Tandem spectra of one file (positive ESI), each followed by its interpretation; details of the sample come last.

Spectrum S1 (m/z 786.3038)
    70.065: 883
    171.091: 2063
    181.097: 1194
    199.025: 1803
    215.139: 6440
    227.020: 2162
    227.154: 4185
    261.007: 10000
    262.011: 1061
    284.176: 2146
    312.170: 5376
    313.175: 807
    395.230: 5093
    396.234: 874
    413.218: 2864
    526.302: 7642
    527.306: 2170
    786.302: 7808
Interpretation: By mass alone: 171.091 C11H11N2+, 70.065 C4H8N+. RT = 11.2 min

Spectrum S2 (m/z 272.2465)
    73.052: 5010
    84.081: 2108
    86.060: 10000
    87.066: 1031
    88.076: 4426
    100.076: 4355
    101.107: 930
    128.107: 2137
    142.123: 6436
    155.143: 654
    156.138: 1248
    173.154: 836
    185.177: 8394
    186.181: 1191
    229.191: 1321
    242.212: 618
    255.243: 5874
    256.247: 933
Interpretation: By mass alone: 101.107 C5H13N2+. RT = 11.1 min

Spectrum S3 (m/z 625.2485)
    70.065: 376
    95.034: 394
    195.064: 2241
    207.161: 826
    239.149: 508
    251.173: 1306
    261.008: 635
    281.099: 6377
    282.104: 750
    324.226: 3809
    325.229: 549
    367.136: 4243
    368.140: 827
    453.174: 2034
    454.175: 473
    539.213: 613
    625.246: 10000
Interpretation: Fragment formulas: 367.136 C16H24NaO8+, 281.099 C12H18NaO6+, 195.064 C8H12NaO4+. Tentatively CC1CC(=O)OC(C)CC(=O)OC(C)CC(=O)OC(C)CC(=O)OC(C)CC(=O)OC(C)CC(=O)OC(C)CC(=O)O1 (C28H42O14, [M+Na]+). RT = 11.0 min.
Ranked candidates for C28H42O14 [M+Na]+: CC1CC(=O)OC(C)CC(=O)OC(C)CC(=O)OC(C)CC(=O)OC(C)CC(=O)OC(C)CC(=O)OC(C)CC(=O)O1: 0.64; CCC1OC(=O)C(CC)OC(=O)C(CC)OC(=O)C(CC)OC(=O)C(CC)OC(=O)C(CC)OC(=O)C(CC)OC1=O: 0.10; other: 0.26

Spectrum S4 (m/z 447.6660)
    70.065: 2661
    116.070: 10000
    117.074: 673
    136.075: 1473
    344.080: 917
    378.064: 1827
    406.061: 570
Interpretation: By mass alone: 136.075 C8H10NO+, 116.070 C5H10NO2+, 70.065 C4H8N+. Often a marker: 70.065 (proline immonium); isomers are possible. RT = 11.0 min

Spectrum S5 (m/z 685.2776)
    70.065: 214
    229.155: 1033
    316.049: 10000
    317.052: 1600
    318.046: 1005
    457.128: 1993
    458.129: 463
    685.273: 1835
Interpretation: Tentative formulas, best first: C33H46N2NaO10S+ 0.35. RT = 11.3 min

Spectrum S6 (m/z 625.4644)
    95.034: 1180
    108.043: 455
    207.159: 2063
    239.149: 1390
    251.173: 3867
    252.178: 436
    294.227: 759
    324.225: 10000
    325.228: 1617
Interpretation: Fragment formulas: 251.173 C12H24N2NaO2+, 108.043 C4H7NNaO+, 95.034 C2H7O4+. Best ion formula, uncertain: C30H62N6NaO6+. RT = 11.4 min

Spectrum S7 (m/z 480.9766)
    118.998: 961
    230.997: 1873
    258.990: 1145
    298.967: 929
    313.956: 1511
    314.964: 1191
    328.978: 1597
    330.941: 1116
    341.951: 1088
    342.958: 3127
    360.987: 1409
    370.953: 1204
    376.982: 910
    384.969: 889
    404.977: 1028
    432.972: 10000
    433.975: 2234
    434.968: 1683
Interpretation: Likely inorganic or metal-containing ion. RT = 11.0 min

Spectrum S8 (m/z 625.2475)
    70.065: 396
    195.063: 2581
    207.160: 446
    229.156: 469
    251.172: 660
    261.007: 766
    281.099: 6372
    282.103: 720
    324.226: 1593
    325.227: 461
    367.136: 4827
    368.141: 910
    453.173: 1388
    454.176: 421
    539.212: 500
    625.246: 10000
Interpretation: Peaks explained: 367.136 C16H24NaO8+, 281.099 C12H18NaO6+. Tentatively CC1CC(=O)OC(C)CC(=O)OC(C)CC(=O)OC(C)CC(=O)OC(C)CC(=O)OC(C)CC(=O)OC(C)CC(=O)O1 (C28H42O14, [M+Na]+). RT = 11.0 min.
Ranked candidates for C28H42O14 [M+Na]+: CC1CC(=O)OC(C)CC(=O)OC(C)CC(=O)OC(C)CC(=O)OC(C)CC(=O)OC(C)CC(=O)OC(C)CC(=O)O1: 0.63; CCC1OC(=O)C(CC)OC(=O)C(CC)OC(=O)C(CC)OC(=O)C(CC)OC(=O)C(CC)OC(=O)C(CC)OC1=O: 0.10; other: 0.27

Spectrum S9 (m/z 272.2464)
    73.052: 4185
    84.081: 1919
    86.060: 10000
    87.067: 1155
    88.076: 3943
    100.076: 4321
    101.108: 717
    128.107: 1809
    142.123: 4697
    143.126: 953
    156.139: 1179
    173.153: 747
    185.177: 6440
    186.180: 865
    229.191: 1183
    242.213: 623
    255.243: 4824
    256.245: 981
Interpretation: By mass alone: 101.108 C5H13N2+. RT = 11.4 min

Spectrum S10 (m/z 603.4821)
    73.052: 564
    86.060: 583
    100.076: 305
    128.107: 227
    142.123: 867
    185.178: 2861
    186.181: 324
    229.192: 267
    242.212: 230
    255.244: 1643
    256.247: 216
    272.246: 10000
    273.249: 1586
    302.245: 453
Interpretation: Best ion formula, uncertain: C30H63N6O6+. RT = 11.1 min.
Ranked candidates for C15H31N3O3 [2M+H]+: CCCCCCCCCC(=O)NCC(C(C)C)[N+]([O-])=NO (in silico): 0.21; other: 0.79

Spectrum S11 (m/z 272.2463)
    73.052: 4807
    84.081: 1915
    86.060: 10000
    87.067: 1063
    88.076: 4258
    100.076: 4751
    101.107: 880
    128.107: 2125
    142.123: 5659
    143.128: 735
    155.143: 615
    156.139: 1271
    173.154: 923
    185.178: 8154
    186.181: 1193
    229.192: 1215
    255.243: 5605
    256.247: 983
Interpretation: By mass alone: 101.107 C5H13N2+. RT = 11.1 min

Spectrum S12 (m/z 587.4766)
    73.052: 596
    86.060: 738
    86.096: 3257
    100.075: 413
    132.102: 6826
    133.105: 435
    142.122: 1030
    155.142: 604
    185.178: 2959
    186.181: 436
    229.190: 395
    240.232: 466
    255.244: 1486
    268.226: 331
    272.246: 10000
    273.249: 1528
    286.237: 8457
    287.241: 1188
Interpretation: By mass alone: 142.122 C8H16NO+, 132.102 C6H14NO2+, 86.096 C5H12N+, 86.060 C4H8NO+. Often a marker: 86.096 (leucine or isoleucine immonium); isomers are possible. RT = 11.2 min

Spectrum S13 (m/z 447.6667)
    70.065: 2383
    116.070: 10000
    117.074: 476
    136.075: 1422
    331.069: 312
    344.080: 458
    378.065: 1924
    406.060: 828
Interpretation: By mass alone: 136.075 C8H10NO+, 116.070 C5H10NO2+, 70.065 C4H8N+. Often a marker: 70.065 (proline immonium); isomers are possible. RT = 11.0 min

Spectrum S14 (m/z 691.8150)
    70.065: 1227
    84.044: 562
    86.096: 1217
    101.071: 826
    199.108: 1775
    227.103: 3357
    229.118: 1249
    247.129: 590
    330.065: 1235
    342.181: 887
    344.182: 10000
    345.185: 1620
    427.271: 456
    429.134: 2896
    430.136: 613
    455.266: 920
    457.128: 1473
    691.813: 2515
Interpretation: By mass alone: 101.071 C4H9N2O+, 86.096 C5H12N+, 84.044 C4H6NO+, 70.065 C4H8N+. RT = 10.9 min

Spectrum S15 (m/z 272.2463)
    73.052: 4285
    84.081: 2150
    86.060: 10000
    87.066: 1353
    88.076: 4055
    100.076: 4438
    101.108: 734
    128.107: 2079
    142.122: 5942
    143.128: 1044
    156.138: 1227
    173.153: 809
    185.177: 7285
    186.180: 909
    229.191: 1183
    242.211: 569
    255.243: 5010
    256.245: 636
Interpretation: By mass alone: 101.108 C5H13N2+. RT = 11.4 min

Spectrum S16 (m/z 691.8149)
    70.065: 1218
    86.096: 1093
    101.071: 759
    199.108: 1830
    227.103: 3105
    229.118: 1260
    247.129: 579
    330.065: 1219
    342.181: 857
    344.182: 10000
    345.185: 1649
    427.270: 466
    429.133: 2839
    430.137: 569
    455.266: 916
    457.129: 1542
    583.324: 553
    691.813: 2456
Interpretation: By mass alone: 101.071 C4H9N2O+, 86.096 C5H12N+, 70.065 C4H8N+. RT = 10.9 min

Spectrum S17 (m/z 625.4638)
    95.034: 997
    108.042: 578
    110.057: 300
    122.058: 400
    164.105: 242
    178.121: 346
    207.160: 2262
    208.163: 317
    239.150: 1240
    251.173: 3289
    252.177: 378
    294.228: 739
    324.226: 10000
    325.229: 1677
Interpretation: Assigned ions: 324.226 C15H31N3NaO3+, 251.173 C12H24N2NaO2+. Best ion formula, uncertain: C30H62N6NaO6+. RT = 11.1 min

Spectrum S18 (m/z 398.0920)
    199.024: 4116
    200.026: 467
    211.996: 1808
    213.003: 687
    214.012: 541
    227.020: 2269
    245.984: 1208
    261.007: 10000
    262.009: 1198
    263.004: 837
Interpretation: Tentative formulas, best first: C16H20F3KN3OS+ 0.16. RT = 10.7 min

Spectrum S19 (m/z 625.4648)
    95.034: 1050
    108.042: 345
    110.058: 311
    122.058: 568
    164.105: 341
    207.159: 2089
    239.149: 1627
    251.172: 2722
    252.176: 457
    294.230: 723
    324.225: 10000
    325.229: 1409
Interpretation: Main product ions: 324.225 C15H31N3NaO3+, 251.172 C12H24N2NaO2+. Best ion formula, uncertain: C30H62N6NaO6+. RT = 11.4 min

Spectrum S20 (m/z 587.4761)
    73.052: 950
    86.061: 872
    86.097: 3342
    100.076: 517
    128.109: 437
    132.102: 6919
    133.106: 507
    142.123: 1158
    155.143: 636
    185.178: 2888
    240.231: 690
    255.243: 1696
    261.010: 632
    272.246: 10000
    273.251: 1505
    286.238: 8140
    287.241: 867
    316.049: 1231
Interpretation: By mass alone: 155.143 C10H19O+, 142.123 C8H16NO+, 132.102 C6H14NO2+, 100.076 C5H10NO+, 86.097 C5H12N+. Often a marker: 86.097 (leucine or isoleucine immonium); isomers are possible. RT = 11.2 min

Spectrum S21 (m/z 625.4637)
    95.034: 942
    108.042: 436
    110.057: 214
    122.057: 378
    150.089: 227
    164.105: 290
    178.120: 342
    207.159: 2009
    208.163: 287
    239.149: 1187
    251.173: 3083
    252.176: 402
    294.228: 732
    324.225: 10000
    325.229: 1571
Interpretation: Peaks explained: 324.225 C15H31N3NaO3+, 251.173 C12H24N2NaO2+. Best ion formula, uncertain: C30H62N6NaO6+. RT = 11.2 min

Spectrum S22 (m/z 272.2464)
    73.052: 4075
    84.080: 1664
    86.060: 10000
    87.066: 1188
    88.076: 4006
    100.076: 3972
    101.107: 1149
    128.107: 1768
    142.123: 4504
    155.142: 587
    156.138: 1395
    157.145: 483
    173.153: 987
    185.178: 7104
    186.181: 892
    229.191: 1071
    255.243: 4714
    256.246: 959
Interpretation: Unassigned. RT = 11.4 min

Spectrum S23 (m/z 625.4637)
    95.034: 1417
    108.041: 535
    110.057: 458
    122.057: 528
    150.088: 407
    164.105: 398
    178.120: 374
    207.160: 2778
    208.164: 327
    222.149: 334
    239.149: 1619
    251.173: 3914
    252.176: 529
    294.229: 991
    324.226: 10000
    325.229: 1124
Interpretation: Fragment formulas: 324.226 C15H31N3NaO3+, 294.229 C15H28N5O+, 251.173 C12H24N2NaO2+, 122.057 C5H9NNaO+. Best ion formula, uncertain: C30H62N6NaO6+. RT = 11.4 min

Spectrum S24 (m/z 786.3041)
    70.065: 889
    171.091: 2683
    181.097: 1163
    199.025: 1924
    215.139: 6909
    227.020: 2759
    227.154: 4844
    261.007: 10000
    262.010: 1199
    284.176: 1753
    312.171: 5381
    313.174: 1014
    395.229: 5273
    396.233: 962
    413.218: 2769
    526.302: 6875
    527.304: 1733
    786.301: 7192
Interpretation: By mass alone: 171.091 C11H11N2+, 70.065 C4H8N+. RT = 11.2 min

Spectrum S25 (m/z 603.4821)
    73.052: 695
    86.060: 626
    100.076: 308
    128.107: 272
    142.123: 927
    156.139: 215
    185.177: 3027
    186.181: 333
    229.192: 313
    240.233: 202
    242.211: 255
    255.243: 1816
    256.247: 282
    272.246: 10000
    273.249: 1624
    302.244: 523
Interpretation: Assigned ions: 302.244 C15H32N3O3+, 255.243 C15H31N2O+, 142.123 C8H16NO+, 86.060 C4H8NO+. Best ion formula, uncertain: C30H63N6O6+. RT = 11.1 min.
Ranked candidates for C15H31N3O3 [2M+H]+: CCCCCCCCCC(=O)NCC(C(C)C)[N+]([O-])=NO (in silico): 0.21; other: 0.79

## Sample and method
Source: Burkholderia
MS platform: impact
Preparation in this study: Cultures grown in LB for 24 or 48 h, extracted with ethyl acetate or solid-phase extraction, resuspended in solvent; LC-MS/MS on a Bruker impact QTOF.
Sample metadata: strain: Burkholderia cenocepacia K56-2; genotype: hmgA variant; extract: solid-phase extraction; medium: LB
Study: Burkholderia trimethoprim LB
